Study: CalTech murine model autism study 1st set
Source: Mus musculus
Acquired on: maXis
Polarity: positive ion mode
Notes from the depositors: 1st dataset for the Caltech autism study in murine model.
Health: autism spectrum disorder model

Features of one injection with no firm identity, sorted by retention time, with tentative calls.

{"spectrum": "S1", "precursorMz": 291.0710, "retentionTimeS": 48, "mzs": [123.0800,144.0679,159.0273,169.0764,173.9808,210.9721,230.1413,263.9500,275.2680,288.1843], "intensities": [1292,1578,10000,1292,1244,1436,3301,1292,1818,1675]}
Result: Ion formula probably C10H12N4NaO5+. Another ion of the same compound would help confirm this. Some main peaks are unassigned, so the spectrum may be mixed.

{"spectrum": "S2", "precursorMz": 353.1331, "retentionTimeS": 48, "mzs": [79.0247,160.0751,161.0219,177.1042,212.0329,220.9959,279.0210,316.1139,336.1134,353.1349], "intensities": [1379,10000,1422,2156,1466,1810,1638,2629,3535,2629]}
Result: C16H21N2O7+; most likely C16H20N2O7 as [M+H]+. No structure assigned.

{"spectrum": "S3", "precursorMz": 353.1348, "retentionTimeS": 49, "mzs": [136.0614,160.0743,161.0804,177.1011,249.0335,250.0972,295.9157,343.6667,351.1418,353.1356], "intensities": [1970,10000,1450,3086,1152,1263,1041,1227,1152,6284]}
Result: C16H21N2O7+; most likely C16H20N2O7 as [M+H]+. No structure assigned. A better scan would help confirm this.
Peaks: 136.0614 C7H8N2O+•; 160.0743 C10H10NO+ (loss of C6H11NO6); 177.1011 C10H13N2O+ (loss of C6H8O6); 353.1356 C16H21N2O7+ (precursor)

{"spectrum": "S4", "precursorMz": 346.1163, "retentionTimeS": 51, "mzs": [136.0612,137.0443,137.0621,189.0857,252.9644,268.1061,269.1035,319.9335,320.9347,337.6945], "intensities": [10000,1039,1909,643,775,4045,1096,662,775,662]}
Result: Ion formula probably C12H20N5O5S+.
Peaks: 136.0612 C5H6N5+; 189.0857 C7H13N2O4+ (loss of C5H7N3OS)
Possible structures for C12H19N5O5S [M+H]+ (probability): CS(C)(=O)(O)CC1OC(n2cnc3c(N)ncnc32)C(O)C1O (0.38); other (0.62)

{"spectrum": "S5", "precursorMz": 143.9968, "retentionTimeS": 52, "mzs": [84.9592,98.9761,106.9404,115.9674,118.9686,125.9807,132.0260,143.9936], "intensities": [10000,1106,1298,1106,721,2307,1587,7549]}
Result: Likely inorganic or metal-containing ion. A better scan would help confirm this.

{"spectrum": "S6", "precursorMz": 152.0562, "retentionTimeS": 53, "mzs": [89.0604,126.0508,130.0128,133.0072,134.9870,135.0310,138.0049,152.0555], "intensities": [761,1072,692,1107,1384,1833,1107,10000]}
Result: Ion formula probably C5H6N5O+.

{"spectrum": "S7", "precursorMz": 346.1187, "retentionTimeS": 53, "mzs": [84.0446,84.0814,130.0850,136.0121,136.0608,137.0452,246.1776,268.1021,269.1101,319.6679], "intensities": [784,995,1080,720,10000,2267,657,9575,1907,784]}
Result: Fragments with one fitting formula: 84.0814 C5H10N+, 84.0446 C4H6NO+. No formula scored well. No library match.

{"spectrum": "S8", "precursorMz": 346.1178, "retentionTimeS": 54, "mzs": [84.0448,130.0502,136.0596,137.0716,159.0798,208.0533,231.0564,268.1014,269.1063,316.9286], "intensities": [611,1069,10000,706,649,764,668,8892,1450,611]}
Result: Fragments with one fitting formula: 130.0502 C5H8NO3+, 84.0448 C4H6NO+. No formula scored well. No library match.

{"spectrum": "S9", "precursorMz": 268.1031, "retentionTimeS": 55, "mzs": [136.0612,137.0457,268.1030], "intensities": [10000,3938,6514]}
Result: Likely Adenosine, Nc1ncnc2c1ncn2C1OC(CO)C(O)C1O (C10H13N5O4, [M+H]+). Likely class: Purine nucleosides.
Peaks: 136.0612 C5H6N5+ protonated adenine; 137.0457 C5H5N4O+ (loss of C5H9NO3); 268.1030 C10H14N5O4+ (precursor)
Possible structures for C10H13N5O4 [M+H]+ (probability): Adenosine, Nc1ncnc2c1ncn2C1OC(CO)C(O)C1O (0.84); other (0.16)

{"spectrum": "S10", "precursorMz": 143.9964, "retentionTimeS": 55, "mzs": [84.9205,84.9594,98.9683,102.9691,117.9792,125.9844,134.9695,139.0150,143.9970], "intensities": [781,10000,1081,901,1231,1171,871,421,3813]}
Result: Likely calcium adduct ion: CaC3H6NO3+. A better scan would help confirm this.

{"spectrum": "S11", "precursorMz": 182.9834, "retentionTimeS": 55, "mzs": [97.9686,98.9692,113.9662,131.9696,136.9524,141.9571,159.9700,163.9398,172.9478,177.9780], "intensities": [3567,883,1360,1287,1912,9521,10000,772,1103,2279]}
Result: Likely inorganic or metal-containing ion.

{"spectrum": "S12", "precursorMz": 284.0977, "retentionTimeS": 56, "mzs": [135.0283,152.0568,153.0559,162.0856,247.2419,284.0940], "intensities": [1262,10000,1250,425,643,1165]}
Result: Tentatively Guanosine, Nc1nc2c(ncn2C2OC(CO)C(O)C2O)c(=O)[nH]1 or a related isomer (C10H13N5O5, [M+H]+).
Peaks: 135.0283 C4H7O5+ (loss of C6H7N5); 152.0568 C5H6N5O+ (loss of C5H8O4)
Possible structures for C10H13N5O5 [M+H]+ (probability): Guanosine, Nc1nc2c(ncn2C2OC(CO)C(O)C2O)c(=O)[nH]1 (0.13); Crotonoside, Nc1nc(O)nc2c1ncn2C1OC(CO)C(O)C1O (0.05); other (0.82)

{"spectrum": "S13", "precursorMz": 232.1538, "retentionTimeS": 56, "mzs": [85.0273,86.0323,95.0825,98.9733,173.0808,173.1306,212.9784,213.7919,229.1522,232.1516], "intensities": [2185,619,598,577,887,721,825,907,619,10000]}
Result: Ion formula probably C11H22NO4+.

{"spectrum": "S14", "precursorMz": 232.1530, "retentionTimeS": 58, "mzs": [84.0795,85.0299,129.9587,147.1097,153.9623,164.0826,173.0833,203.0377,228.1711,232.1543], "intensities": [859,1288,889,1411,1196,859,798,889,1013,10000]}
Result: Ion formula probably C11H22NO4+. A better scan would help confirm this.

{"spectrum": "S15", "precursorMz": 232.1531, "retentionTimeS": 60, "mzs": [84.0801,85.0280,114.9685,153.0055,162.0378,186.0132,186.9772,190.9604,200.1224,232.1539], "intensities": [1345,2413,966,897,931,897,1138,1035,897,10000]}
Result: Ion formula probably C11H22NO4+.

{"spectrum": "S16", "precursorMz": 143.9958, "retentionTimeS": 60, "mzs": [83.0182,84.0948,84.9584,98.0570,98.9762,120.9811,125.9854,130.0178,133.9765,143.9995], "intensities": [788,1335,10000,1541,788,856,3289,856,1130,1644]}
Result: Likely inorganic or metal-containing ion.

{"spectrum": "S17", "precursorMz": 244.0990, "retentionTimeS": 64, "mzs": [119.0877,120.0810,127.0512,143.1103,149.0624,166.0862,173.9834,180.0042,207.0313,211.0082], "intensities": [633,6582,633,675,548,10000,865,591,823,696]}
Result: Fragments with one fitting formula: 120.0810 C8H10N+. Commonly read as 120.0810 (phenylalanine immonium), though other structures fit. Ranked ion formulas (unconfirmed): C11H18NO3S+ (score 0.34, explains 52%). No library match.

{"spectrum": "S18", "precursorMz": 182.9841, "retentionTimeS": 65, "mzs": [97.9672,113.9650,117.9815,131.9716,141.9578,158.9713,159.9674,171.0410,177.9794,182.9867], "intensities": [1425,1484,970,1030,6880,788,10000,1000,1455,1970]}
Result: Likely inorganic or metal-containing ion.

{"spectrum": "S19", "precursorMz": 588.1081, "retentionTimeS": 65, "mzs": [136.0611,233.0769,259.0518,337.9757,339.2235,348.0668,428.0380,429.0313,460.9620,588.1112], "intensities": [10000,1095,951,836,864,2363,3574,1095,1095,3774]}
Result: Tentatively CCOC1OC(COP(=O)(O)OP(=O)(O)OCC2OC(n3cnc4c(N)ncnc43)C(O)C2O)C(O)C1O or a related isomer (C17H27N5O14P2, [M+H]+). Likely class: Purine nucleotides.
Peaks: 136.0611 C5H6N5+; 460.9620 C8H9N5O14P2+•; 588.1112 C17H28N5O14P2+ (precursor)
Possible structures for C17H27N5O14P2 [M+H]+ (probability): CCOC1OC(COP(=O)(O)OP(=O)(O)OCC2OC(n3cnc4c(N)ncnc43)C(O)C2O)C(O)C1O (0.65); other (0.35)

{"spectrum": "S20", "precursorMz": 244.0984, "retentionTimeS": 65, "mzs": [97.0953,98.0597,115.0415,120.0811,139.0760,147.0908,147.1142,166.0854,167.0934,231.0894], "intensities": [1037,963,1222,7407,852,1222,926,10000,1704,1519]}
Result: Fragments with one fitting formula: 120.0811 C8H10N+. Commonly read as 120.0811 (phenylalanine immonium), though other structures fit. Ranked ion formulas (unconfirmed): C11H18NO3S+ (score 0.09, explains 44%). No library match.

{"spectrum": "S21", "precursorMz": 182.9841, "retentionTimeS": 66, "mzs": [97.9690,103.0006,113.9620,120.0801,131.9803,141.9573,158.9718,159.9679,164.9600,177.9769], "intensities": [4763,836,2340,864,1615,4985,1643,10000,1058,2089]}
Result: Likely inorganic or metal-containing ion.

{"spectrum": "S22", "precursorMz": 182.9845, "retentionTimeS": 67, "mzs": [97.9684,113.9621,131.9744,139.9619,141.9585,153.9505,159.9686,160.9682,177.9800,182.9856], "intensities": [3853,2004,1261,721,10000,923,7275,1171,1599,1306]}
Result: Likely inorganic or metal-containing ion.

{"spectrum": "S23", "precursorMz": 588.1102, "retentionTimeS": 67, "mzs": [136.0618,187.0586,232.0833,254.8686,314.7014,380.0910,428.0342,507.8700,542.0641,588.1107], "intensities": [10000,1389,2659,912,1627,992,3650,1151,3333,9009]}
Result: Likely CCOC1OC(COP(=O)(O)OP(=O)(O)OCC2OC(n3cnc4c(N)ncnc43)C(O)C2O)C(O)C1O or a close isomer (C17H27N5O14P2, [M+H]+).
Peaks: 542.0641 C15H22N5O13P2+ (loss of C2H6O); 588.1107 C17H28N5O14P2+ (precursor)
Possible structures for C17H27N5O14P2 [M+H]+ (probability): CCOC1OC(COP(=O)(O)OP(=O)(O)OCC2OC(n3cnc4c(N)ncnc43)C(O)C2O)C(O)C1O (0.82); other (0.18)

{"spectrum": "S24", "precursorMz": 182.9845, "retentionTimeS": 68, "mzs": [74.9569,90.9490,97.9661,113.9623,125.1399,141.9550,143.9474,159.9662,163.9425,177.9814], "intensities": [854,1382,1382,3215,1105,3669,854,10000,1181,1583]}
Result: Likely inorganic or metal-containing ion.

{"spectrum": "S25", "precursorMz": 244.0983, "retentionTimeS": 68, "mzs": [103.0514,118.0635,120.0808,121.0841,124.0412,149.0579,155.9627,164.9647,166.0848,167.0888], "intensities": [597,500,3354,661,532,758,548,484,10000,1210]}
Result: Fragments with one fitting formula: 120.0808 C8H10N+. Commonly read as 120.0808 (phenylalanine immonium), though other structures fit. Ranked ion formulas (unconfirmed): C11H18NO3S+ (score 0.15, explains 39%). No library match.

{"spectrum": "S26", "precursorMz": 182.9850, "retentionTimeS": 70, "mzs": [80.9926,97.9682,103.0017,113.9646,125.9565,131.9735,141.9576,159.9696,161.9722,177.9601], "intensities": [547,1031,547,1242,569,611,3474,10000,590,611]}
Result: Likely inorganic or metal-containing ion.

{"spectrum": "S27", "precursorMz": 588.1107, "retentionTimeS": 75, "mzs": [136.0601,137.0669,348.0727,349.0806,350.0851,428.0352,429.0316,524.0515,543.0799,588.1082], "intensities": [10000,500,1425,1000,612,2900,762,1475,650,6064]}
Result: Tentatively CCOC1OC(COP(=O)(O)OP(=O)(O)OCC2OC(n3cnc4c(N)ncnc43)C(O)C2O)C(O)C1O or a related isomer (C17H27N5O14P2, [M+H]+).
Possible structures for C17H27N5O14P2 [M+H]+ (probability): CCOC1OC(COP(=O)(O)OP(=O)(O)OCC2OC(n3cnc4c(N)ncnc43)C(O)C2O)C(O)C1O (0.69); other (0.31)

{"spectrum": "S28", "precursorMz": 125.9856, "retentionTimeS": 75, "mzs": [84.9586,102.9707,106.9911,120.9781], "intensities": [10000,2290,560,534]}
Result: Likely calcium adduct ion: CaC3H4NO2+.

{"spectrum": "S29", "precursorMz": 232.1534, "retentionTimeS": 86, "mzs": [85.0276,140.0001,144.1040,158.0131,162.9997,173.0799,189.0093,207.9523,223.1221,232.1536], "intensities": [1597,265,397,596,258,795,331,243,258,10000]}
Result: Composition C11H22NO4+; not identified further.

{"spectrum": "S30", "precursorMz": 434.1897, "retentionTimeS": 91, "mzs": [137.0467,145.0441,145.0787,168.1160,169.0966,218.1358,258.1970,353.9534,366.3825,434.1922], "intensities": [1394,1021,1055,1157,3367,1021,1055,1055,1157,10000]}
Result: No formula scored well. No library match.

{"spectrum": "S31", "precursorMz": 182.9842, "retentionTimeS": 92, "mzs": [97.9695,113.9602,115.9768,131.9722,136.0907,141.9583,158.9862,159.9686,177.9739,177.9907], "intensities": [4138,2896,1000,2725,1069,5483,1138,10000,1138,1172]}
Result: Likely inorganic or metal-containing ion.

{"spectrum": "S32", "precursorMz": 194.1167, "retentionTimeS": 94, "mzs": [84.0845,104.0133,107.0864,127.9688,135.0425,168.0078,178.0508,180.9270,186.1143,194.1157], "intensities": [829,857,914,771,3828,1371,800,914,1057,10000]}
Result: C11H16NO2+; most likely C11H15NO2 as [M+H]+. No structure assigned.

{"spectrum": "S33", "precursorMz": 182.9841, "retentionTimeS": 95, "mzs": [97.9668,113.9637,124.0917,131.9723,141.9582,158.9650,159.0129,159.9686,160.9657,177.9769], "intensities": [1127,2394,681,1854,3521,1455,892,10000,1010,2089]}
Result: Likely inorganic or metal-containing ion.

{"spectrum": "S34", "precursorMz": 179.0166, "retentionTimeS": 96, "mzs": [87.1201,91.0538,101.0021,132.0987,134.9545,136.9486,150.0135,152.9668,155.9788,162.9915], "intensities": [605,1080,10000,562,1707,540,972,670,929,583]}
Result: Ion formula probably C4H12NaO2S2+. A better scan would help confirm this.
Peaks: 101.0021 C2H6NaOS+ (loss of C2H6OS); 134.9545 CH4NaO2S2+ (loss of C3H8)
